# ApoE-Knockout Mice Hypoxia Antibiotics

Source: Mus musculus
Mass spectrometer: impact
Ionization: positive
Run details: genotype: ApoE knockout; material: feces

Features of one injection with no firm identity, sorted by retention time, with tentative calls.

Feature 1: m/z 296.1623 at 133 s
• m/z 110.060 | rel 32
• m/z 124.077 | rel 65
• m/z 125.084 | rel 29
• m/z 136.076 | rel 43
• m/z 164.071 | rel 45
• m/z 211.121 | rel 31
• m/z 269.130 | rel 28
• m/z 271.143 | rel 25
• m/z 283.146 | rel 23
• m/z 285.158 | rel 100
By mass alone: 136.076 C8H10NO+. Often a marker: 136.076 (tyrosine immonium); isomers are possible.

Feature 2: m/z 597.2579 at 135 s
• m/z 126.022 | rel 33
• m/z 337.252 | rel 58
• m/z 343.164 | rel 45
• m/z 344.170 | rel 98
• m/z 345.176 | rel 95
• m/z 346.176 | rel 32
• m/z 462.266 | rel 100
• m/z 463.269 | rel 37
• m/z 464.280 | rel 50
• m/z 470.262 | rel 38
Best ion formula, uncertain: C27H46KN2O8S+.
Candidates for C27H46N2O8S [M+K]+, with the chance of each: 17% CC(CCC(=O)NCCS(=O)(=O)O)C1CCC2C3C(O)CC4CC(OC(N)=O)CCC4(C)C3CC(O)C12C (in silico) | 83% other
Peaks: 345.176 = C18H30KN2S+ | 344.170 = C16H26NO7+ | 343.164 = C14H28KN2O5+ | 126.022 = C2H8NO3S+

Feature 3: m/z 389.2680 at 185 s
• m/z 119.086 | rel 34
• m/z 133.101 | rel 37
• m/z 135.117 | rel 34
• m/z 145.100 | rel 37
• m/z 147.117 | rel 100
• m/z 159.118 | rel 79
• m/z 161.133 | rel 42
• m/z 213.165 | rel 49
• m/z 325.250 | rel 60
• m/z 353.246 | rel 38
Tentatively 3,12-Diketocholanic acid, CC(CCC(=O)O)C1CCC2C3CCC4CC(=O)CCC4(C)C3CC(=O)C12C (C24H36O4, [M+H]+). Likely class: Steroids and steroid derivatives.
Candidates for C24H36O4 [M+H]+, with the chance of each: 64% 3,12-Diketocholanic acid, CC(CCC(=O)O)C1CCC2C3CCC4CC(=O)CCC4(C)C3CC(=O)C12C | 3% 7,12-Dioxo-5beta-cholan-24-oic acid, CC(CCC(=O)O)C1CCC2C3C(=O)CC4CCCCC4(C)C3CC(=O)C12C | 33% other
Peaks: 353.246 = C24H33O2+ (loss of 2 H2O) | 213.165 = C16H21+ | 161.133 = C12H17+ | 147.117 = C11H15+ | 145.100 = C11H13+ | 135.117 = C10H15+ | 133.101 = C10H13+ | 119.086 = C9H11+

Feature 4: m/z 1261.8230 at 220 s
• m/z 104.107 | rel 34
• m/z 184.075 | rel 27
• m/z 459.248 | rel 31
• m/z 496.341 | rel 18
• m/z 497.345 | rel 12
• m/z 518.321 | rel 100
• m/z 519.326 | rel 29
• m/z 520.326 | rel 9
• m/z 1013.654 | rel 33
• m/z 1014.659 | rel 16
By mass alone: 104.107 C5H14NO+. Often a marker: 104.107 (choline); isomers are possible.

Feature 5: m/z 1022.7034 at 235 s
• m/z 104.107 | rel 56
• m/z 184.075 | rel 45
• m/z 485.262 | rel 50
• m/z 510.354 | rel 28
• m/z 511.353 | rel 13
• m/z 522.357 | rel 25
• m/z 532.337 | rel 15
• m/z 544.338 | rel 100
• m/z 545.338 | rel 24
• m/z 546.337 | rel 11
By mass alone: 104.107 C5H14NO+. Often a marker: 104.107 (choline); isomers are possible.
